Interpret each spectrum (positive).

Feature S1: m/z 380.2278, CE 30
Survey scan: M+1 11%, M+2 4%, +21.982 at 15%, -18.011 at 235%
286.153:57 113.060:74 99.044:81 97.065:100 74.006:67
Tentative composition C17H34NO8+. Another ion of the same compound would help confirm this. Confidence 0.83. Observed at 2 s.

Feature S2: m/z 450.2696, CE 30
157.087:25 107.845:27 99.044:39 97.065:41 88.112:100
Low-mass fragments fit 99.044 C5H7O2+, 97.065 C6H9O+, 88.112 C5H14N+. Candidate ion formulas, none certain: C21H40NO9+ (69% of fragment height). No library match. The spectrum may be mixed. Observed at 4 s.

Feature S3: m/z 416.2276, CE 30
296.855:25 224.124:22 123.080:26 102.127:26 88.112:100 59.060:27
Low-mass fragments fit 123.080 C8H11O+, 102.127 C6H16N+, 88.112 C5H14N+, 59.060 C2H7N2+. Formula: undetermined. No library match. The spectrum may be mixed. Observed at 6 s.

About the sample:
Organism or sample type: Caenorhabditis elegans
MS platform: Thermo Orbitrap ID-X Tribrid
Time: day 1 adult
Genotype: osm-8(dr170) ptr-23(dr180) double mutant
Material: whole worms (day 1 adults)
Method: positive mode lipidomics, C18
Medium: NGM plates with OP50, 51 mM NaCl
Sample metadata: sample source: C.Elegans tissue
Data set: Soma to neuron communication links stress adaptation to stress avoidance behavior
